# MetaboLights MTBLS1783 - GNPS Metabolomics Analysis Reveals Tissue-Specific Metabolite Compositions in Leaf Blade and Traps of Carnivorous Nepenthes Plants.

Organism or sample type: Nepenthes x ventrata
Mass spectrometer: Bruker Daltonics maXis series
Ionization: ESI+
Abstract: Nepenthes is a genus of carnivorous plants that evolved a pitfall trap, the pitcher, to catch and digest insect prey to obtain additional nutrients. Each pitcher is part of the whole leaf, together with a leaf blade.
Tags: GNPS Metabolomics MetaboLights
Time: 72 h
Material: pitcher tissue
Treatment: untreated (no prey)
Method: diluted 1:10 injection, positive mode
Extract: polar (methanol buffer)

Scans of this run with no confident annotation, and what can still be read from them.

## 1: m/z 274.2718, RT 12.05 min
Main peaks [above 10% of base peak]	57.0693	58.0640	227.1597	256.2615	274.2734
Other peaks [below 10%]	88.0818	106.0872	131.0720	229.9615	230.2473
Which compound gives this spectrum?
[M+H]+ of C16H35NO2; a weak lead is Lauryldiethanolamine, CCCCCCCCCCCCN(CCO)CCO or something close to it. Estimated probability 0.64.
Ranked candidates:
- Lauryldiethanolamine, CCCCCCCCCCCCN(CCO)CCO as [M+H]+, p=0.64
- Palmitic acid, CCCCCCCCCCCCCCCC(=O)O as [M+NH4]+, p=0.05
- not listed, p=0.31
Peak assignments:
- 57.0693: C4H9+
- 58.0640: C3H8N+
- 106.0872: C4H12NO2+
- 230.2473: C14H32NO+ (loss of C2H4O)
- 256.2615: C16H34NO+ (loss of H2O)
- 274.2734: C16H36NO2+ (precursor)

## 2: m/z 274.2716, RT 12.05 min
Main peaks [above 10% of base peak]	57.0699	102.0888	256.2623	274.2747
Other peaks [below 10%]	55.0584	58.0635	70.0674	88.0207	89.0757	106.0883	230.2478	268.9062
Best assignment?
[M+H]+ of C16H35NO2; a weak lead is Lauryldiethanolamine, CCCCCCCCCCCCN(CCO)CCO or something close to it.

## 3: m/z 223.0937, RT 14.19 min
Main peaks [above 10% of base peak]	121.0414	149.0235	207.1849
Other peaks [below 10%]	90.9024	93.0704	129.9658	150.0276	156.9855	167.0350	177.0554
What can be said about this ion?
Tentatively Diethyl phthalate, CCOC(=O)c1ccccc1C(=O)OCC (C12H14O4, [M+H]+). A better scan would help confirm this. Estimated probability 0.68.
Ranked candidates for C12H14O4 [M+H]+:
- Diethyl phthalate, CCOC(=O)c1ccccc1C(=O)OCC, p=0.68
- not listed, p=0.32
Peak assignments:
- 93.0704: C7H9+
- 149.0235: C8H5O3+ (loss of C4H10O)
- 177.0554: C10H9O3+ (loss of C2H6O)

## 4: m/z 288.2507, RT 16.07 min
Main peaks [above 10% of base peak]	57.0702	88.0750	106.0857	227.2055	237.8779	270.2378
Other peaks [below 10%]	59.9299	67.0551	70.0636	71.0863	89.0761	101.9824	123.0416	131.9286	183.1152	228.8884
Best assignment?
[M+H]+ of C16H33NO3; a weak lead is Lauryl diethanolamide, CCCCCCCCCCCC(=O)N(CCO)CCO or something close to it. Likely class: Fatty Acyls. A better scan would help confirm this. Estimated probability 0.61.
Ranked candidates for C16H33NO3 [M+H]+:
- Lauryl diethanolamide, CCCCCCCCCCCC(=O)N(CCO)CCO, p=0.61
- not listed, p=0.39
Peak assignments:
- 57.0702: C4H9+
- 67.0551: C5H7+
- 71.0863: C5H11+
- 88.0750: C4H10NO+
- 106.0857: C4H12NO2+

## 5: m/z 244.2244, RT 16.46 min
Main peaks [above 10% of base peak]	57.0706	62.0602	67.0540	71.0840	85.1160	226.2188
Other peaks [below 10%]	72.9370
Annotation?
[M+H]+ of C14H29NO2; probably N-lauroylethanolamine, CCCCCCCCCCCC(=O)NCCO or a near isomer. Likely class: Organonitrogen compounds. Estimated probability 0.90.
Ranked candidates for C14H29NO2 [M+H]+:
- N-lauroylethanolamine, CCCCCCCCCCCC(=O)NCCO, p=0.90
- not listed, p=0.10
Peak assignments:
- 57.0706: C4H9+
- 62.0602: C2H8NO+
- 67.0540: C5H7+

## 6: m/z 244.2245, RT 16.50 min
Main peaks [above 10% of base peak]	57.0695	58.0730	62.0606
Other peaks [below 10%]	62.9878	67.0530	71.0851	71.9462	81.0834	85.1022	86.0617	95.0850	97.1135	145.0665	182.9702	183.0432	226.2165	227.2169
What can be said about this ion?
[M+H]+ of C14H29NO2; probably N-lauroylethanolamine, CCCCCCCCCCCC(=O)NCCO or a near isomer. Likely class: Organonitrogen compounds. Estimated probability 0.89.
Ranked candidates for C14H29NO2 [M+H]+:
- N-lauroylethanolamine, CCCCCCCCCCCC(=O)NCCO, p=0.89
- not listed, p=0.11
Peak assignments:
- 57.0695: C4H9+
- 62.0606: C2H8NO+
- 67.0530: C5H7+
- 71.0851: C5H11+
- 85.1022: C6H13+
- 95.0850: C7H11+
- 226.2165: C14H28NO+ (loss of H2O)

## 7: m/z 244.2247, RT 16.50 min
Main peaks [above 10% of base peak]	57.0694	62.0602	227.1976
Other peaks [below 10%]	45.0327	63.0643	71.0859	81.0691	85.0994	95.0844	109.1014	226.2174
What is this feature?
[M+H]+ of C14H29NO2; probably N-lauroylethanolamine, CCCCCCCCCCCC(=O)NCCO or a near isomer. Likely class: Organonitrogen compounds. Estimated probability 0.88.
Ranked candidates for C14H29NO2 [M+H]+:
- N-lauroylethanolamine, CCCCCCCCCCCC(=O)NCCO, p=0.49
- not listed, p=0.51
Peak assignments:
- 45.0327: C2H5O+
- 57.0694: C4H9+
- 62.0602: C2H8NO+
- 71.0859: C5H11+
- 95.0844: C7H11+
- 109.1014: C8H13+

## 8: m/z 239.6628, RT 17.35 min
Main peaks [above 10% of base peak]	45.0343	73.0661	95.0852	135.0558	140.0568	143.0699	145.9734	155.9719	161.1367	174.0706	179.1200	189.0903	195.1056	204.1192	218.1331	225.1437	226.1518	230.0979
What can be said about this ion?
Unknown.

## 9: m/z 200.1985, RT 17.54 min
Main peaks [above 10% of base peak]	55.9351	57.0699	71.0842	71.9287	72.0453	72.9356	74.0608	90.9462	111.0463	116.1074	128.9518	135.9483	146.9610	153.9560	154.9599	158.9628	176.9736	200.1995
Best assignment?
Ion formula probably C12H26NO+. A better scan would help confirm this. Much of the strong signal is not assigned to this ion.

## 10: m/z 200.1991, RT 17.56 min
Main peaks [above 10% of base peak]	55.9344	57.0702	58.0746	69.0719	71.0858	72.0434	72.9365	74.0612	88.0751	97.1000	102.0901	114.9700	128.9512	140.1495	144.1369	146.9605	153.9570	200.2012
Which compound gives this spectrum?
Likely formula C12H25NO ([M+H]+, ion C12H26NO+).

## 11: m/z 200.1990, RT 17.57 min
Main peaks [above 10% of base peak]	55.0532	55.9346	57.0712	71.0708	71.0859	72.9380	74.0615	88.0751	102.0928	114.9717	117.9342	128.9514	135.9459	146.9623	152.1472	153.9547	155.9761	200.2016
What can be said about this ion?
Ion formula probably C12H26NO+. A better scan would help confirm this.

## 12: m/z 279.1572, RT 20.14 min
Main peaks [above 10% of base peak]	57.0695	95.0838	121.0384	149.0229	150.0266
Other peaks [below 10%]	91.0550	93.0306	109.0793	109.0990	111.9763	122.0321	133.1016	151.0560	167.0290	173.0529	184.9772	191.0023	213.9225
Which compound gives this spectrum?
Likely formula C16H22O4 ([M+H]+, ion C16H23O4+). Likely class: Benzene and substituted derivatives. A better scan would help confirm this. Estimated probability 0.89.
Ranked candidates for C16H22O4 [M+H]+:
- Diisobutyl phthalate, CC(C)COC(=O)c1ccccc1C(=O)OCC(C)C, p=0.14
- Butyl isobutyl phthalate, CCCCOC(=O)c1ccccc1C(=O)OCC(C)C, p=0.07
- O=C1CCC2(CC1)OOC1(O2)C2CC3CC(C2)CC1C3, p=0.07
- Octyl hydrogen phthalate, CCCCCCCCOC(=O)c1ccccc1C(=O)O, p=0.06
- Dibutyl phthalate, CCCCOC(=O)c1ccccc1C(=O)OCCCC, p=0.05
- not listed, p=0.61
Peak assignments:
- 57.0695: C4H9+
- 91.0550: C7H7+
- 133.1016: C10H13+
- 149.0229: C8H5O3+

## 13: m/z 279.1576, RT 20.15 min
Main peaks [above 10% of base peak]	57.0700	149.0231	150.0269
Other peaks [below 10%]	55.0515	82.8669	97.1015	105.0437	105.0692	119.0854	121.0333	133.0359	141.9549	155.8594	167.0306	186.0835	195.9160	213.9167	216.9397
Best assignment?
Likely formula C16H22O4 ([M+H]+, ion C16H23O4+). Likely class: Benzene and substituted derivatives. A better scan would help confirm this. Estimated probability 0.86.
Ranked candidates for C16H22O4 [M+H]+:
- Dibutyl phthalate, CCCCOC(=O)c1ccccc1C(=O)OCCCC, p=0.24
- Diisobutyl phthalate, CC(C)COC(=O)c1ccccc1C(=O)OCC(C)C, p=0.08
- Octyl hydrogen phthalate, CCCCCCCCOC(=O)c1ccccc1C(=O)O, p=0.03
- not listed, p=0.65
Peak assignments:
- 57.0700: C4H9+
- 97.1015: C7H13+
- 105.0692: C8H9+
- 119.0854: C9H11+
- 149.0231: C8H5O3+

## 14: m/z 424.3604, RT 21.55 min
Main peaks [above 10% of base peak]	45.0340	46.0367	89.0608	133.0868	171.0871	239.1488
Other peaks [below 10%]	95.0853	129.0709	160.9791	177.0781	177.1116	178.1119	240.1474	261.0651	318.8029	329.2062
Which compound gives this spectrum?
[M+NH4]+ of C22H46O6; a weak lead is Laureth-5, CCCCCCCCCCCCOCCOCCOCCOCCOCCO or something close to it. A better scan would help confirm this. Estimated probability 0.69.
Ranked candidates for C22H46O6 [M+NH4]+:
- Laureth-5, CCCCCCCCCCCCOCCOCCOCCOCCOCCO, p=0.38
- not listed, p=0.62
Peak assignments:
- 45.0340: C2H5O+
- 95.0853: C7H11+
- 129.0709: C10H9+
- 239.1488: C10H23O6+

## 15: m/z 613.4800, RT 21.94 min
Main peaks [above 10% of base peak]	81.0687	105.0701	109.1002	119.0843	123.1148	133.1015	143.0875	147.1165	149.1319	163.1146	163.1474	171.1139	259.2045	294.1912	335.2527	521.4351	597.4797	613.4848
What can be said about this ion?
Ion formula probably C39H65O5+.
Peak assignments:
- 81.0687: C6H9+
- 105.0701: C8H9+
- 109.1002: C8H13+
- 119.0843: C9H11+
- 133.1015: C10H13+
- 147.1165: C11H15+
- 149.1319: C11H17+
- 163.1474: C12H19+
- 259.2045: C18H27O+
- 521.4351: C36H57O2+ (loss of C3H8O3)
- 613.4848: C39H65O5+ (precursor)
